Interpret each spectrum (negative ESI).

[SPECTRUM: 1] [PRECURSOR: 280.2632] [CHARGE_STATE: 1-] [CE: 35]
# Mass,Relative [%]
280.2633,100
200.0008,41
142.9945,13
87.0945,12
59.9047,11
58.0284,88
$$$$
Ion formula probably C18H34NO-. Observed at 2.8 min.

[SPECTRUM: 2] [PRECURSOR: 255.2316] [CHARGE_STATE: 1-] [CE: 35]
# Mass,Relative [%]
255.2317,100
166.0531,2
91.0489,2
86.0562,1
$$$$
Ion formula probably C16H31O2-. Observed at 2.9 min.

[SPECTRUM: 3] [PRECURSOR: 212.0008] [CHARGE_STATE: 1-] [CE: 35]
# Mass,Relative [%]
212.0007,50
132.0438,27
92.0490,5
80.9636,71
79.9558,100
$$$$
Composition C8H6NO4S-; not identified further. This scan alone may not settle the call. Some main peaks are unassigned, so the spectrum may be mixed. Observed at 2.9 min.

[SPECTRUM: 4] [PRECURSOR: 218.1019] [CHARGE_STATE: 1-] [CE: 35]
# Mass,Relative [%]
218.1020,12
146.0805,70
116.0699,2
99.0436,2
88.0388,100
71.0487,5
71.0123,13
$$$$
Best structure, with high confidence: pantothenic acid, CC(C)(CO)C(O)C(=O)NCCC(=O)O (C9H17NO5, [M-H]-). Observed at 3.0 min.

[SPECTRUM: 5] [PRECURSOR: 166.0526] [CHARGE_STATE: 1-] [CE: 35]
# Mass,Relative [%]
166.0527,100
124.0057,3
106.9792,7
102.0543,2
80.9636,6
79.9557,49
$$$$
Likely inorganic or metal-containing ion. This scan alone may not settle the call. (p = 0.78). Observed at 3.0 min.

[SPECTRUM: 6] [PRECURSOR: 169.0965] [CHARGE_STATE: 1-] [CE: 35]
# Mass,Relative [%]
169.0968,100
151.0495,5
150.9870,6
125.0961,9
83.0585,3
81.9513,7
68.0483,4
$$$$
Ion formula probably C8H13N2O2-. Another ion of the same compound would help confirm this. Observed at 3.2 min.

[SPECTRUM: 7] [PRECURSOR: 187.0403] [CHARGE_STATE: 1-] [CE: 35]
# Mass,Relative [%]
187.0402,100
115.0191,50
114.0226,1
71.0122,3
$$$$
Ranked ion formulas (unconfirmed): C11H7O3- (score 0.13, explains 70%). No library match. Observed at 3.2 min.

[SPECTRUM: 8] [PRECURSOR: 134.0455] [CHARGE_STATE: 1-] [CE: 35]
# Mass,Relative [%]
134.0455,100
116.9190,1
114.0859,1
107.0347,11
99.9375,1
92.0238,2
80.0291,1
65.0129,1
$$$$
Neutral losses: HCN to 107.0347. Fragments with one fitting formula: 107.0347 C3H7O4-. Ranked ion formulas (unconfirmed): C4H8NO4- (score 0.30, explains 37%). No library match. Observed at 3.2 min.

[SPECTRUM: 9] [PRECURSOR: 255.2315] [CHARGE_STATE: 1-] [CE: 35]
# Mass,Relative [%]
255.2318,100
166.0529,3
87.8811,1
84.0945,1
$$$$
Composition C16H31O2-; not identified further. Observed at 3.3 min.

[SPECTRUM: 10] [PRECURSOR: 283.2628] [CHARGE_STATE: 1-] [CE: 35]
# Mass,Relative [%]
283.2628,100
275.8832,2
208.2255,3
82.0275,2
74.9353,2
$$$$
Composition C18H35O2-; not identified further. Observed at 3.3 min.

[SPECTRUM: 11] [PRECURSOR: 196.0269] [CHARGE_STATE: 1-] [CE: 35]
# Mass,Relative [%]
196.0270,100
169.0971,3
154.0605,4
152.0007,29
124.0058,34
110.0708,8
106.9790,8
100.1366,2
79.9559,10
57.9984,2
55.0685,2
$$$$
Composition C5H10NO5S-; not identified further. Observed at 3.3 min.

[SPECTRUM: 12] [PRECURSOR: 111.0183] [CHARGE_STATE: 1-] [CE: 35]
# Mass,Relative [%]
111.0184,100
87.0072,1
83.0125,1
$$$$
Likely inorganic or metal-containing ion. This scan alone may not settle the call. (p = 0.72). Observed at 3.4 min.

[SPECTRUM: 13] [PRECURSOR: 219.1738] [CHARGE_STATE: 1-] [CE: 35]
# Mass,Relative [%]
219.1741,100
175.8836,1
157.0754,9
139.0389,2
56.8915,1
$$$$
Ion formula probably C15H23O-. Observed at 3.4 min.

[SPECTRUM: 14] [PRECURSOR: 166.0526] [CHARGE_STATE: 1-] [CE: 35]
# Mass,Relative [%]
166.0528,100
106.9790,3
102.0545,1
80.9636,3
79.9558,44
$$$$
Likely inorganic or metal-containing ion. This scan alone may not settle the call. (p = 0.78). Observed at 3.4 min.

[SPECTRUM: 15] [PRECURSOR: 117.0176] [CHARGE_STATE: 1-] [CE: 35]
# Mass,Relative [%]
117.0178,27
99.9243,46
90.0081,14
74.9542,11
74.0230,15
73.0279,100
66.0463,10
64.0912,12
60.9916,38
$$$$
Likely inorganic or metal-containing ion. This scan alone may not settle the call. (p = 0.78) The spectrum may be mixed. Observed at 3.4 min.

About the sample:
Sample origin: Mus musculus
MS platform: Thermo Q Exactive Orbitrap
Study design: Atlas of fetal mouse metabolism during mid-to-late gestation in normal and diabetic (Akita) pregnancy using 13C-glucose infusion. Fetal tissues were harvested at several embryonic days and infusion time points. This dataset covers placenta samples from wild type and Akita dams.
Preparation in this study: Tissue homogenized in cold 80% methanol, dried, reconstituted in 50% acetonitrile; HILIC (ZIC-pHILIC) on Vanquish UHPLC with Q Exactive, polarity switching, 13C-glucose tracing.
Genotype: wild type
Material: placenta
Method: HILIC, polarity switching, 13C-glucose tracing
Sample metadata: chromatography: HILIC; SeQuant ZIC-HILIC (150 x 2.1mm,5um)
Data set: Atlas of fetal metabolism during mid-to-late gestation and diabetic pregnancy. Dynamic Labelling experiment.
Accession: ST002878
